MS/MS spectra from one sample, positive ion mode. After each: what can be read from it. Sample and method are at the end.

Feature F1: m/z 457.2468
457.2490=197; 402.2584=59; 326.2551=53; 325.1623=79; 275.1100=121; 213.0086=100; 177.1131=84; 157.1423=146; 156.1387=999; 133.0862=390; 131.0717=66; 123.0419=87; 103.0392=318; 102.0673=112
Low-mass fragments fit 156.1387 C9H18NO+, 133.0862 C6H13O3+, 103.0392 C4H7O3+. No formula scored well. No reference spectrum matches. Retention time: 5.3 min.

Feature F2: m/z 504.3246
487.2985=195 (C29H44O4P+ (NH3 lost)); 431.2354=713 (C25H36O4P+ (C4H11N lost)); 375.1730=999 (C21H28O4P+ (C8H19N lost)); 319.1100=48 (C17H20O4P+ (C12H27N lost))
Tentative composition C29H47NO4P+. (p = 0.59). Retention time: 5.3 min.
Ranked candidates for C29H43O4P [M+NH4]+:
CC(C)(C)c1cc2c(c(C(C)(C)C)c1)OP(=O)(O)Oc1c(cc(C(C)(C)C)cc1C(C)(C)C)C2 (47%)
something else (53%)

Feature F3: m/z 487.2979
431.2359=142 (C25H36O4P+ (C4H8 lost)); 375.1734=999 (C21H28O4P+ (C8H16 lost)); 319.1104=184 (C17H20O4P+ (C12H24 lost))
[M+H]+ of C29H43O4P; best candidate, uncertain: CC(C)(C)c1cc2c(c(C(C)(C)C)c1)OP(=O)(O)Oc1c(cc(C(C)(C)C)cc1C(C)(C)C)C2. Class: Organic phosphoric acids and derivatives. (p = 0.54). Retention time: 5.4 min.
Ranked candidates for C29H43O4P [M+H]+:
CC(C)(C)c1cc2c(c(C(C)(C)C)c1)OP(=O)(O)Oc1c(cc(C(C)(C)C)cc1C(C)(C)C)C2 (54%)
CC(C)(C)c1ccc2c(C(C)(C)C)c1Cc1c(C(C)(C)C)ccc(c1C(C)(C)C)OP(=O)(O)O2 (4%)
COP1(=O)Oc2c(cc(C(C)(C)C)cc2C(C)(C)C)-c2cc(C(C)(C)C)cc(C(C)(C)C)c2O1 (4%)
CC(C)(C)c1cc2c(c(C(C)(C)C)c1)Cc1c(cc(C(C)(C)C)cc1C(C)(C)C)OP(=O)(O)O2 (4%)
something else (34%)

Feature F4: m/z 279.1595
279.1565=98 (C16H23O4+ (precursor)); 261.2236=41; 149.0237=999 (C8H5O3+ (C8H18O lost)); 137.0968=32
[M+H]+ of C16H22O4; a weak lead is Dibutyl phthalate, CCCCOC(=O)c1ccccc1C(=O)OCCCC or something close to it. (p = 0.50). Retention time: 5.4 min.
Ranked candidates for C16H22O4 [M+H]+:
Dibutyl phthalate, CCCCOC(=O)c1ccccc1C(=O)OCCCC (50%)
Diisobutyl phthalate, CC(C)COC(=O)c1ccccc1C(=O)OCC(C)C (7%)
MEHP, CCCCC(CC)COC(=O)c1ccccc1C(=O)O (5%)
something else (38%)

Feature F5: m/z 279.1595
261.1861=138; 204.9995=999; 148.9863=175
The ion is C16H23O4+. This scan alone may not settle the call. Some main peaks are unassigned, so the spectrum may be mixed. Retention time: 5.4 min.

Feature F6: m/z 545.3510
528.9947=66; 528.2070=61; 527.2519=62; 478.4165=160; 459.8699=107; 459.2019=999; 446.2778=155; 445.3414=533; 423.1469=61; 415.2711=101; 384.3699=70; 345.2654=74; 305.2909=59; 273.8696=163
Tentative composition C31H50N2O4P+. Another ion of the same compound would help confirm this. Some main peaks are unassigned, so the spectrum may be mixed. Retention time: 5.5 min.

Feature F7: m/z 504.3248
487.2990=196 (C29H44O4P+ (NH3 lost)); 431.2356=709 (C25H36O4P+ (C4H11N lost)); 375.1734=999 (C21H28O4P+ (C8H19N lost)); 319.1106=54 (C17H20O4P+ (C12H27N lost))
Tentative composition C29H47NO4P+. (p = 0.59). Retention time: 5.7 min.
Ranked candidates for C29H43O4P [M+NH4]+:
CC(C)(C)c1cc2c(c(C(C)(C)C)c1)OP(=O)(O)Oc1c(cc(C(C)(C)C)cc1C(C)(C)C)C2 (47%)
something else (53%)

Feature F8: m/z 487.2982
431.2356=144 (C25H36O4P+ (C4H8 lost)); 375.1731=999 (C21H28O4P+ (C8H16 lost)); 319.1101=193 (C17H20O4P+ (C12H24 lost))
[M+H]+ of C29H43O4P; best candidate, uncertain: CC(C)(C)c1cc2c(c(C(C)(C)C)c1)OP(=O)(O)Oc1c(cc(C(C)(C)C)cc1C(C)(C)C)C2. Class: Organic phosphoric acids and derivatives. (p = 0.54). Retention time: 5.7 min.
Ranked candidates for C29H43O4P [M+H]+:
CC(C)(C)c1cc2c(c(C(C)(C)C)c1)OP(=O)(O)Oc1c(cc(C(C)(C)C)cc1C(C)(C)C)C2 (54%)
CC(C)(C)c1ccc2c(C(C)(C)C)c1Cc1c(C(C)(C)C)ccc(c1C(C)(C)C)OP(=O)(O)O2 (4%)
COP1(=O)Oc2c(cc(C(C)(C)C)cc2C(C)(C)C)-c2cc(C(C)(C)C)cc(C(C)(C)C)c2O1 (4%)
CC(C)(C)c1cc2c(c(C(C)(C)C)c1)Cc1c(cc(C(C)(C)C)cc1C(C)(C)C)OP(=O)(O)O2 (4%)
something else (34%)

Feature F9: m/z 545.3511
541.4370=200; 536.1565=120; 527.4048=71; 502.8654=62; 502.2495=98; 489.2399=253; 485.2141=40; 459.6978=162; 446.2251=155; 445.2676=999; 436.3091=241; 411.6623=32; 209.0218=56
Tentative composition C31H50N2O4P+. Another ion of the same compound would help confirm this. Retention time: 5.7 min.

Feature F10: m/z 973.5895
487.2991=59; 431.2358=372; 375.1733=999; 319.1104=130 (C17H20O4P+)
Tentative composition C58H87O8P2+. (p = 0.83). Retention time: 5.7 min.
Ranked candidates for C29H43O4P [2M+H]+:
CC(C)(C)c1cc2c(c(C(C)(C)C)c1)OP(=O)(O)Oc1c(cc(C(C)(C)C)cc1C(C)(C)C)C2 (30%)
something else (70%)

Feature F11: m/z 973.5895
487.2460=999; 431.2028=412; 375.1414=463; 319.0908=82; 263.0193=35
Tentative composition C58H87O8P2+. This scan alone may not settle the call. Retention time: 5.7 min.

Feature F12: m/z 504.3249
487.2988=202 (C29H44O4P+ (NH3 lost)); 431.2357=746 (C25H36O4P+ (C4H11N lost)); 375.1732=999 (C21H28O4P+ (C8H19N lost)); 319.1097=55 (C17H20O4P+ (C12H27N lost))
Tentative composition C29H47NO4P+. (p = 0.59). Retention time: 5.8 min.
Ranked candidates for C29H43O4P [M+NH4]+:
CC(C)(C)c1cc2c(c(C(C)(C)C)c1)OP(=O)(O)Oc1c(cc(C(C)(C)C)cc1C(C)(C)C)C2 (47%)
something else (53%)

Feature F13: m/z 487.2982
431.2355=139 (C25H36O4P+ (C4H8 lost)); 375.1731=999 (C21H28O4P+ (C8H16 lost)); 319.1102=189 (C17H20O4P+ (C12H24 lost))
[M+H]+ of C29H43O4P; best candidate, uncertain: CC(C)(C)c1cc2c(c(C(C)(C)C)c1)OP(=O)(O)Oc1c(cc(C(C)(C)C)cc1C(C)(C)C)C2. Class: Organic phosphoric acids and derivatives. (p = 0.54). Retention time: 5.8 min.
Ranked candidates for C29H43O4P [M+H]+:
CC(C)(C)c1cc2c(c(C(C)(C)C)c1)OP(=O)(O)Oc1c(cc(C(C)(C)C)cc1C(C)(C)C)C2 (54%)
CC(C)(C)c1ccc2c(C(C)(C)C)c1Cc1c(C(C)(C)C)ccc(c1C(C)(C)C)OP(=O)(O)O2 (4%)
COP1(=O)Oc2c(cc(C(C)(C)C)cc2C(C)(C)C)-c2cc(C(C)(C)C)cc(C(C)(C)C)c2O1 (4%)
CC(C)(C)c1cc2c(c(C(C)(C)C)c1)Cc1c(cc(C(C)(C)C)cc1C(C)(C)C)OP(=O)(O)O2 (4%)
something else (34%)

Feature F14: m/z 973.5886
487.9077=30; 487.2075=999 (C37H27O+); 431.1781=405; 375.1456=471; 319.0694=88; 263.0091=34
Tentative composition C58H87O8P2+. This scan alone may not settle the call. (p = 0.82). Retention time: 5.9 min.
Ranked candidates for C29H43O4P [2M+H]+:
CC(C)(C)c1cc2c(c(C(C)(C)C)c1)OP(=O)(O)Oc1c(cc(C(C)(C)C)cc1C(C)(C)C)C2 (30%)
something else (70%)

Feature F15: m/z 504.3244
487.2984=200 (C29H44O4P+ (NH3 lost)); 431.2352=668 (C25H36O4P+ (C4H11N lost)); 375.1730=999 (C21H28O4P+ (C8H19N lost)); 319.1097=56 (C17H20O4P+ (C12H27N lost))
Tentative composition C29H47NO4P+. (p = 0.59). Retention time: 6.0 min.
Ranked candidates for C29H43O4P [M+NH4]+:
CC(C)(C)c1cc2c(c(C(C)(C)C)c1)OP(=O)(O)Oc1c(cc(C(C)(C)C)cc1C(C)(C)C)C2 (47%)
something else (53%)

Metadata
MS platform: LTQ Velos ETD
Study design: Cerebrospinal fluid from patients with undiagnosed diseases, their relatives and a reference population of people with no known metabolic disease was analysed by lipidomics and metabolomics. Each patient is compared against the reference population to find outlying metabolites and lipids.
Method: LC-MS/MS lipidomics, positive mode
Run type: pooled QC
Dataset: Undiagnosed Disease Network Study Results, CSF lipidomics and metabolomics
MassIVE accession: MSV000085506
